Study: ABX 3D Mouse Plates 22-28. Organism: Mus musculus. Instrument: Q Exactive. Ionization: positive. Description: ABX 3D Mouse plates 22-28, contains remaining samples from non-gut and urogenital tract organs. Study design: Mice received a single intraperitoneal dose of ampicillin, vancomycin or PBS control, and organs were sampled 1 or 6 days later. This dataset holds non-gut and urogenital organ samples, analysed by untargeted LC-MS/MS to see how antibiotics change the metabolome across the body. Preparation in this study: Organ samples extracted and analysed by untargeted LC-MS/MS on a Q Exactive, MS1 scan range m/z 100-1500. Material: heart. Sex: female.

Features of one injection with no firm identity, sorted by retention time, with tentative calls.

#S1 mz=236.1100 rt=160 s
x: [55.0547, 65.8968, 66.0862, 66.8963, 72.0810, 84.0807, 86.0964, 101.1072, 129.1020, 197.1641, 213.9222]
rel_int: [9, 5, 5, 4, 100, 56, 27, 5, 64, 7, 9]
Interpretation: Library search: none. Formula: undetermined. Low-mass fragments fit 129.1020 C6H13N2O+, 86.0964 C5H12N+, 84.0807 C5H10N+, 72.0810 C4H10N+, 55.0547 C4H7+. Often a marker: 86.0964 (leucine or isoleucine immonium), 84.0807 (lysine or pipecolate immonium); isomers are possible.

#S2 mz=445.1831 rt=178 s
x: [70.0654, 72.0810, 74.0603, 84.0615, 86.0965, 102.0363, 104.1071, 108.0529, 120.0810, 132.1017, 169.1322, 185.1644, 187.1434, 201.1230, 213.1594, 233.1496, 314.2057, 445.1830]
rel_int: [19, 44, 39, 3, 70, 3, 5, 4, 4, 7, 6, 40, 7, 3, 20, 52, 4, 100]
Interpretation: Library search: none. Formula: undetermined. Low-mass fragments fit 132.1017 C6H14NO2+, 120.0810 C8H10N+, 104.1071 C5H14NO+, 86.0965 C5H12N+, 74.0603 C3H8NO+, 72.0810 C4H10N+, 70.0654 C4H8N+. Often a marker: 86.0965 (leucine or isoleucine immonium), 70.0654 (proline immonium); isomers are possible.

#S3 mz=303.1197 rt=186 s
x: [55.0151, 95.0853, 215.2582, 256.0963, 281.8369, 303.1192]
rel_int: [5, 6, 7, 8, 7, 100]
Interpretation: Best ion formula, uncertain: C15H20NaO5+. A better scan would help confirm this.
